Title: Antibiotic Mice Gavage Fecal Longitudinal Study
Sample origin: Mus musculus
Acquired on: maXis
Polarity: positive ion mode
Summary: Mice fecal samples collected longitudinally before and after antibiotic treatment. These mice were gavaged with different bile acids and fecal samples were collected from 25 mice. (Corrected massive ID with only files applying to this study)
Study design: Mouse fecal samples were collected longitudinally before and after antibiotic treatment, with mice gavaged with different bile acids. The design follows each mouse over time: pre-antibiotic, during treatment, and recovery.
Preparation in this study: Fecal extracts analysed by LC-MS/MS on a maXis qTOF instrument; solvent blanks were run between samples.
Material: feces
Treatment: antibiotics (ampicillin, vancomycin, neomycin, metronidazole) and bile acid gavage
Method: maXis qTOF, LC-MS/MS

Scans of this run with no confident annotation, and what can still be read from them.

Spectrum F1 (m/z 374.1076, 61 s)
124.039 ... 1000 "C6H6NO2+"
198.074 ... 298
106.028 ... 275 "C6H4NO+"
130.042 ... 97
141.019 ... 90
123.008 ... 81
201.124 ... 80
240.098 ... 69
151.093 ... 68
100.073 ... 65
136.061 ... 60 "C4H10NO4+"
98.098 ... 58
152.036 ... 58
118.070 ... 57
Best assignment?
Ion formula probably C15H20NO10+.
Ranked candidates for C15H19NO10 [M+H]+: CC(=O)OCC1OC(OC(C)=O)C(N=C=O)C(OC(C)=O)C1OC(C)=O: 0.06; CC(=O)OC1C(OC(C)=O)C2COC(=O)N2C(OC(C)=O)C1OC(C)=O: 0.05; CC(=O)OCC1OC2OC(=O)N(C(C)=O)C2C(OC(C)=O)C1OC(C)=O: 0.04; O=C(OCC(CO)OC1OC(C(=O)O)C(O)C(O)C1O)c1cccnc1 (in silico): 0.03; not listed: 0.82

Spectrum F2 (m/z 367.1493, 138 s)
146.059 ... 1000 "C9H8NO+"
188.072 ... 854
144.081 ... 771 "C10H10N+"
130.064 ... 641
156.079 ... 454
118.066 ... 372
110.072 ... 370
168.079 ... 270 "C9H12O3+•"
183.092 ... 221 "C12H11N2+ (C5H12O7 lost)"
229.095 ... 218 "C13H13N2O2+ (C4H10O5 lost)"
132.080 ... 203 "C9H10N+"
170.055 ... 190
147.059 ... 184
159.092 ... 164 "C10H11N2+"
Which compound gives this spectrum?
Tentatively 1-beta-D-Glucopyranosyl-L-tryptophan, NC(Cc1cn(C2OC(CO)C(O)C(O)C2O)c2ccccc12)C(=O)O (C17H22N2O7, [M+H]+). Class: Nucleoside and nucleotide analogues.
Ranked candidates for C17H22N2O7 [M+H]+: 1-beta-D-Glucopyranosyl-L-tryptophan, NC(Cc1cn(C2OC(CO)C(O)C(O)C2O)c2ccccc12)C(=O)O: 0.68; Tryptophan 2-C-mannoside, NC(Cc1c(C2OC(CO)C(O)C(O)C2O)[nH]c2ccccc12)C(=O)O: 0.09; not listed: 0.23

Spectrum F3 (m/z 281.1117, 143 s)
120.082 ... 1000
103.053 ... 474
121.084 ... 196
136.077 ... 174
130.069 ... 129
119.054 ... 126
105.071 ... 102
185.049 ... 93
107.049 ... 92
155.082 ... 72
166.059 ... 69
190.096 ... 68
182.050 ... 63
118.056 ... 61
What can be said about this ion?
The ion is C13H17N2O5+. A better scan would help confirm this.

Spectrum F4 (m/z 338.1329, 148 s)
120.081 ... 1000 "C8H10N+"
130.065 ... 137 "C9H8N+"
178.071 ... 130 "C6H12NO5+ (C9H8N2O lost)"
148.062 ... 119 "C8H8N2O+•"
205.069 ... 87
202.009 ... 80 "C5H4N3O6+ (C10H16 lost)"
139.135 ... 79
152.054 ... 78 "C4H10NO5+ (C11H10N2O lost)"
189.101 ... 78 "C11H13N2O+ (C4H7NO5 lost)"
136.059 ... 75
137.067 ... 75
172.075 ... 75 "C11H10NO+ (C4H10N2O5 lost)"
155.066 ... 70 "C3H11N2O5+ (C12H9NO lost)"
161.081 ... 70 "C7H13O4+ (C8H7N3O2 lost)"
Identity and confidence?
Ion formula probably C15H20N3O6+. A better scan would help confirm this.

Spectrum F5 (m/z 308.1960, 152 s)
137.107 ... 1000 "C8H13N2+ (C8H13NO3 lost)"
221.160 ... 240
266.190 ... 214
308.194 ... 182 "C16H26N3O3+ (precursor)"
264.208 ... 152 "C15H26N3O+ (CO2 lost)"
262.182 ... 111
220.180 ... 88 "C13H22N3+ (C3H4O3 lost)"
149.107 ... 82 "C9H13N2+ (C7H13NO3 lost)"
176.097 ... 61
82.042 ... 59
109.076 ... 56 "C6H9N2+ (C10H17NO3 lost)"
173.060 ... 54
97.073 ... 52
164.131 ... 50
Identity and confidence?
Ion C16H26N3O3+, likely [M+H]+ of C16H25N3O3; structure open.

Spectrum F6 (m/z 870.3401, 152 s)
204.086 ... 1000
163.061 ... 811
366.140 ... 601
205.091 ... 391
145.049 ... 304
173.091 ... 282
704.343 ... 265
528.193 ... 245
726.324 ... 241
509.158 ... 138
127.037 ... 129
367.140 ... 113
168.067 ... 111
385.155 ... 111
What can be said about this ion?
Fragments with one fitting formula: 173.091 C7H13N2O3+. No formula scored well. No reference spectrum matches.

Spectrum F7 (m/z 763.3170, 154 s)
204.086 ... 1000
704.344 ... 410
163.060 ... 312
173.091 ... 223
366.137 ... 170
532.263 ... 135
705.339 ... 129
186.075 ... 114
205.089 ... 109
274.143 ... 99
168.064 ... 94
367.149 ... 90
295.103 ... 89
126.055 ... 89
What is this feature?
Fragments with one fitting formula: 173.091 C7H13N2O3+, 126.055 C6H8NO2+. No formula scored well. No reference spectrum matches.

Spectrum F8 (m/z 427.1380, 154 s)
136.061 ... 1000 "C5H6N5+"
144.066 ... 419 "C6H10NO3+"
98.060 ... 114 "C5H8NO+"
137.060 ... 74
97.027 ... 73
425.238 ... 73
134.027 ... 56 "C4H8NO2S+"
145.073 ... 55
166.084 ... 54
159.093 ... 50
156.064 ... 41 "C7H10NO3+"
138.053 ... 41
200.092 ... 40
139.084 ... 37
What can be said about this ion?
Ion C16H23N6O6S+, likely [M+H]+ of C16H22N6O6S; structure open. Class: 5'-deoxyribonucleosides. A better scan would help confirm this.
Ranked candidates for C16H22N6O6S [M+H]+: CC(=O)NC(CCSCC1OC(n2cnc3c(N)ncnc32)C(O)C1O)C(=O)O (in silico): 0.17; not listed: 0.83

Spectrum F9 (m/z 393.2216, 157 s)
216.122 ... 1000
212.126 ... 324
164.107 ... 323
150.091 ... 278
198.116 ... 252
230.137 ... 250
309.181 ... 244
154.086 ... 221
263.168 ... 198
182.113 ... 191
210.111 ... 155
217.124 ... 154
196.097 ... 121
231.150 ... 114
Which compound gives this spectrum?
Fragments with one fitting formula: 154.086 C8H12NO2+. No formula scored well. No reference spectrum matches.

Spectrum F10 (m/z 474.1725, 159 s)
345.130 ... 1000 "C15H17N6O4+ (C5H7NO3 lost)"
327.119 ... 520
302.122 ... 216
346.133 ... 167
259.118 ... 155
284.113 ... 147
132.044 ... 96 "C8H6NO+"
328.121 ... 90
194.067 ... 54
303.132 ... 40 "C16H19N2O4+ (C4H5N5O3 lost)"
242.094 ... 37
285.111 ... 36
134.058 ... 32
347.134 ... 31
Which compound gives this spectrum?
[M+H]+ of C20H23N7O7, probably Folinic acid, Nc1nc(=O)c2c([nH]1)NCC(CNc1ccc(C(=O)NC(CCC(=O)O)C(=O)O)cc1)N2C=O.
Ranked candidates for C20H23N7O7 [M+H]+: Folinic acid, Nc1nc(=O)c2c([nH]1)NCC(CNc1ccc(C(=O)NC(CCC(=O)O)C(=O)O)cc1)N2C=O: 0.75; CN1C(=O)c2nc(N)nc(=O)n2CC1CNc1ccc(C(=O)NC(CCC(=O)O)C(=O)O)cc1: 0.05; 10-Formyltetrahydrofolate, Nc1nc2c(c(=O)[nH]1)NC(CN(C=O)c1ccc(C(=O)NC(CCC(=O)O)C(=O)O)cc1)CN2: 0.03; not listed: 0.17

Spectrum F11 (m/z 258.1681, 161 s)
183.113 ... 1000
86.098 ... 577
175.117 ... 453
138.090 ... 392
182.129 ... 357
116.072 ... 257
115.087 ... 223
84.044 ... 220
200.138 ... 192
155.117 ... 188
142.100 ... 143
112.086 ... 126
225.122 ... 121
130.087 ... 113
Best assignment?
Fragments with one fitting formula: 112.086 C5H10N3+, 84.044 C4H6NO+. No formula scored well. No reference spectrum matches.

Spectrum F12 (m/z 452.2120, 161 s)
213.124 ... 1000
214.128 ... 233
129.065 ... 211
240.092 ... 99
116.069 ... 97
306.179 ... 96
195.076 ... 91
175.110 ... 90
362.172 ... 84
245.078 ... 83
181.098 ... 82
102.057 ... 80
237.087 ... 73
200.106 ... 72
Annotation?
Fragments with one fitting formula: 129.065 C5H9N2O2+. No formula scored well. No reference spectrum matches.

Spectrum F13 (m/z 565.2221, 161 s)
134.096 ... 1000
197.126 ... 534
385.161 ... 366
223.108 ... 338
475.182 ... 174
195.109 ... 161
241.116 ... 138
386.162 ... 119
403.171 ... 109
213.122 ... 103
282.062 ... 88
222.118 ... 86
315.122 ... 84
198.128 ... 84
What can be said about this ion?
Precursor loses C6H10O5 to 403.171, C6H12O6 to 385.161, C12H20O10 to 241.116. Fragments with one fitting formula: 134.096 C9H12N+. No formula scored well. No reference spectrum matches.

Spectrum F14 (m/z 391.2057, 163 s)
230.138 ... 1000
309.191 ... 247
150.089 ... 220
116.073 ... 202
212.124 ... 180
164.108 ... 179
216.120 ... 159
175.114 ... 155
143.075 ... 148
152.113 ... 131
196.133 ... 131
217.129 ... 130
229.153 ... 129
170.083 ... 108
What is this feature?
Precursor loses C6H10O5 to 229.153. No formula scored well. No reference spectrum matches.

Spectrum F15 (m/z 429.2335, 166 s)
215.137 ... 1000 "C10H19N2O3+"
120.082 ... 284
264.124 ... 237 "C14H18NO4+ (C5H15N3O3 lost)"
213.092 ... 192
198.089 ... 150
202.086 ... 145 "C12H12NO2+"
230.115 ... 133
217.118 ... 132 "C9H17N2O4+"
185.094 ... 124 "C11H11N3+•"
200.134 ... 113
210.087 ... 113 "C9H12N3O3+"
213.124 ... 113 "C10H17N2O3+"
246.109 ... 111
136.076 ... 107 "C8H10NO+"
Best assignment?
Ion C19H33N4O7+, likely [M+H]+ of C19H32N4O7; structure open. Class: Polypeptides. A better scan would help confirm this.
Ranked candidates for C19H32N4O7 [M+H]+: CC(C)C(N)C(=O)NC(CC(=O)O)C(=O)N1CCCC1C(=O)NC(C(=O)O)C(C)C (in silico): 0.11; not listed: 0.89

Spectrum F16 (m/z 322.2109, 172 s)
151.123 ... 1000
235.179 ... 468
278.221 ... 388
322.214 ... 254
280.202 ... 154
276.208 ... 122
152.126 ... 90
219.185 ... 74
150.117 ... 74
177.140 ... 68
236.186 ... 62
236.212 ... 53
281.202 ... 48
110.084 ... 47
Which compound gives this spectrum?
Precursor loses CO2 to 278.221. Formula candidates: C17H28N3O3+, score 0.57. Top candidate: [M+H]+ of C17H27N3O3. If C17H28N3O3+: peaks explained: 280.202 C15H26N3O2+, 278.221 C16H28N3O+, 276.208 C16H26N3O+, 236.212 C14H26N3+, 235.179 C14H23N2O+, 219.185 C14H23N2+, 151.123 C9H15N2+. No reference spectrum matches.

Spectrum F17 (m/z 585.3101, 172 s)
213.125 ... 1000 "C13H15N3+•"
310.179 ... 946 "C20H24NO2+"
230.139 ... 659 "C11H20NO4+"
309.181 ... 499 "C16H25N2O4+"
248.151 ... 443 "C14H20N2O2+•"
319.164 ... 276 "C17H23N2O4+"
126.054 ... 272 "C6H8NO2+"
549.291 ... 272 "C27H41N4O8+ (2 H2O lost)"
337.175 ... 244 "C17H25N2O5+"
291.174 ... 237 "C21H23O+"
212.131 ... 221 "C14H16N2+•"
311.178 ... 198
261.166 ... 171
531.285 ... 168
Identity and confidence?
Ion C27H45N4O10+, likely [M+H]+ of C27H44N4O10; structure open.
Ranked candidates for C27H44N4O10 [M+H]+: CC(C)CC(NCC(=O)C(O)C(O)C(O)CO)C(=O)N1CCCC1C(=O)N1CCCC1C(=O)N1CCCC1C(=O)O (in silico): 0.11; CCC(C)C(NCC(=O)C(O)C(O)C(O)CO)C(=O)N1CCCC1C(=O)N1CCCC1C(=O)N1CCCC1C(=O)O (in silico): 0.03; not listed: 0.86

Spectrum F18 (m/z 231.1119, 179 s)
143.072 ... 1000 "C10H9N+•"
158.095 ... 484
130.065 ... 333 "C9H8N+ (C4H7NO2 lost)"
168.084 ... 288
156.080 ... 274 "C11H10N+ (C2H5NO2 lost)"
144.079 ... 238
167.075 ... 166
131.066 ... 147
154.064 ... 127 "C11H8N+ (C2H7NO2 lost)"
118.066 ... 113
169.087 ... 104
166.067 ... 95
91.055 ... 92 "C7H7+ (C6H8N2O2 lost)"
117.067 ... 67
What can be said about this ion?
[M+H]+ of C13H14N2O2; a weak lead is Tetrahydroharman-3-carboxylic acid, CC1NC(C(=O)O)Cc2c1[nH]c1ccccc21 or something close to it. Class: Harmala alkaloids. A better scan would help confirm this.
Ranked candidates for C13H14N2O2 [M+H]+: Tetrahydroharman-3-carboxylic acid, CC1NC(C(=O)O)Cc2c1[nH]c1ccccc21: 0.44; CC1NCC(C(=O)O)c2c1[nH]c1ccccc21: 0.05; CC1NC(=O)C(O)Cc2c1[nH]c1ccccc21: 0.04; CC1c2c([nH]c3ccccc23)CNC1C(=O)O: 0.03; not listed: 0.44

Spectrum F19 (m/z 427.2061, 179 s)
177.054 ... 1000 "C10H9O3+"
145.027 ... 356
150.092 ... 296 "C9H12NO+"
213.121 ... 233
216.123 ... 196 "C10H18NO4+"
136.075 ... 175 "C8H10NO+"
180.102 ... 148 "C10H14NO2+"
84.045 ... 134 "C4H6NO+"
164.068 ... 121
343.164 ... 121 "C19H23N2O4+ (CH8O4 lost)"
169.093 ... 99
230.074 ... 98
158.093 ... 97
116.071 ... 96 "C5H10NO2+"
What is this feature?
Ion C20H31N2O8+, likely [M+H]+ of C20H30N2O8; structure open. A better scan would help confirm this.
Ranked candidates for C20H30N2O8 [M+H]+: COc1cc(C=CC(=O)NCCCCNCC(=O)C(O)C(O)C(O)CO)ccc1O (in silico): 0.17; not listed: 0.83

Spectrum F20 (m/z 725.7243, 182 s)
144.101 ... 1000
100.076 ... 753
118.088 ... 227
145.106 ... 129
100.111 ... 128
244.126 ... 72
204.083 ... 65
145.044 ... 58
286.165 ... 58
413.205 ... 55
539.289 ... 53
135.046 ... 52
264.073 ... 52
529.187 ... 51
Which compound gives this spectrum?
Fragments with one fitting formula: 100.111 C6H14N+, 100.076 C5H10NO+. No formula scored well. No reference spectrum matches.

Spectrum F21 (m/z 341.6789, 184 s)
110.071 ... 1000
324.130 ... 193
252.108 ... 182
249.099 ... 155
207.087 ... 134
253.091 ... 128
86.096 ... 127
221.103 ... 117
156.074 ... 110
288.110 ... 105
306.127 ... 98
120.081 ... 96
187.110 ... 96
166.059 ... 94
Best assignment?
Fragments with one fitting formula: 120.081 C8H10N+, 110.071 C5H8N3+, 86.096 C5H12N+. No formula scored well. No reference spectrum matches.

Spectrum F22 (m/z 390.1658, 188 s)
136.075 ... 1000 "C8H10NO+"
216.087 ... 615 "C9H14NO5+ (C10H10N2O lost)"
240.088 ... 350 "C14H12N2O2+•"
116.069 ... 343 "C5H10NO2+"
247.105 ... 245
300.111 ... 205 "C19H14N3O+ (H10O5 lost)"
147.042 ... 145 "C7H5N3O+•"
110.064 ... 117
176.076 ... 111
149.096 ... 110 "C10H13O+"
272.102 ... 107 "C14H14N3O3+ (C5H10O3 lost)"
121.061 ... 96 "C3H9N2O3+"
205.101 ... 96 "C16H13+ (C3H11N3O6 lost)"
218.106 ... 96
What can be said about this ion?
Ion formula probably C19H24N3O6+.
Ranked candidates for C19H23N3O6 [M+H]+: O=C1CCC(C(=O)NC(Cc2ccc(O)cc2)C(=O)N2CCCC2C(=O)O)N1: 0.15; not listed: 0.85

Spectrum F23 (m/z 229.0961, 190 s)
183.090 ... 1000 "C12H11N2+ (CH2O2 lost)"
115.053 ... 592 "C9H7+ (C4H6N2O2 lost)"
184.093 ... 226
143.070 ... 223
182.083 ... 195 "C12H10N2+•"
142.064 ... 180
103.053 ... 104 "C8H7+ (C5H6N2O2 lost)"
116.060 ... 84
168.085 ... 65
108.050 ... 64
169.068 ... 62
130.071 ... 61
166.065 ... 61 "C12H8N+ (CH5NO2 lost)"
159.039 ... 59
What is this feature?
The ion is C13H13N2O2+. A better scan would help confirm this.

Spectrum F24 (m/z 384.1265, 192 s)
162.054 ... 1000 "C9H8NO2+"
146.060 ... 322 "C9H8NO+"
163.059 ... 138
205.131 ... 72
130.067 ... 68
85.042 ... 64
130.088 ... 63
145.043 ... 61
204.062 ... 61
266.072 ... 61
175.115 ... 60
182.091 ... 60
157.076 ... 57
192.063 ... 57
What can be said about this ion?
Ion formula probably C17H22NO9+. A better scan would help confirm this.

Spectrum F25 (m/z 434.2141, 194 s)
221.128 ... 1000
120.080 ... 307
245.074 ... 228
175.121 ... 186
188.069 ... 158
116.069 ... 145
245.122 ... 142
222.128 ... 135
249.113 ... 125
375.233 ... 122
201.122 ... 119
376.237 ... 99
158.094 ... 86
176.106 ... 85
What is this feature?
Fragments with one fitting formula: 120.080 C8H10N+, 116.069 C5H10NO2+. No formula scored well. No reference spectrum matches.

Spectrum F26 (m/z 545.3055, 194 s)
213.123 ... 1000 "C10H17N2O3+"
310.179 ... 716 "C20H24NO2+"
123.054 ... 366 "C6H7N2O+"
311.175 ... 219 "C19H23N2O2+"
126.054 ... 196 "C4H6N4O+•"
195.112 ... 187 "C10H15N2O2+"
214.128 ... 160
236.138 ... 140 "C12H18N3O2+"
208.143 ... 94 "C11H18N3O+"
116.069 ... 88
217.081 ... 69 "C8H13N2O5+"
146.061 ... 58
245.074 ... 58
237.139 ... 50
What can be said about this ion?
Ion C27H41N6O6+, likely [M+H]+ of C27H40N6O6; structure open.

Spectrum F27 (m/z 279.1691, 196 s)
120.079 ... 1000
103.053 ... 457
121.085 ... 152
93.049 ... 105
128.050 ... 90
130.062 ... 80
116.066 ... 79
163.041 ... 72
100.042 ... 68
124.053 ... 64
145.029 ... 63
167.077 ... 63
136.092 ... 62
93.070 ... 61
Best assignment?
Ion C15H23N2O3+, likely [M+H]+ of C15H22N2O3; structure open.

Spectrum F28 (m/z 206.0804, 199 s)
130.066 ... 1000 "C9H8N+ indolylmethyl (quinolinium)"
115.054 ... 333 "C9H7+ (C2H5NO3 lost)"
117.059 ... 297
118.066 ... 262 "C8H8N+ (piece *c1c[nH]c2ccccc12)"
91.056 ... 203
131.066 ... 154
103.056 ... 117
170.058 ... 103
90.049 ... 100
89.040 ... 84
132.077 ... 78
142.061 ... 64
104.059 ... 62
130.042 ... 58
Annotation?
[M+H]+ of C11H11NO3, probably Indolelactic acid, O=C(O)C(O)Cc1c[nH]c2ccccc12. A better scan would help confirm this.
Ranked candidates for C11H11NO3 [M+H]+: Indolelactic acid, O=C(O)C(O)Cc1c[nH]c2ccccc12: 0.84; not listed: 0.16

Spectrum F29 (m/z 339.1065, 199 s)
175.038 ... 1000 "C10H7O3+ (C6H12O5 lost)"
207.065 ... 800 "C11H11O4+ (C5H8O4 lost)"
177.054 ... 536 "C10H9O3+ (C6H10O5 lost)"
145.028 ... 532 "C9H5O2+ (C7H14O6 lost)"
147.044 ... 504 "C9H7O2+ (C7H12O6 lost)"
119.048 ... 224
149.059 ... 165 "C9H9O2+ (C7H10O6 lost)"
208.067 ... 138
117.030 ... 133
178.085 ... 125
179.070 ... 125 "C10H11O3+ (C6H8O5 lost)"
91.053 ... 114 "C7H7+"
132.080 ... 109
157.040 ... 102
Best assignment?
Ion C16H19O8+, likely [M+H]+ of C16H18O8; structure open. Class: Cinnamic acids and derivatives.
Ranked candidates for C16H18O8 [M+H]+: COc1cc(C=CC(=O)OCC2OC(=O)CC2O)cc(OC)c1O (in silico): 0.18; not listed: 0.82
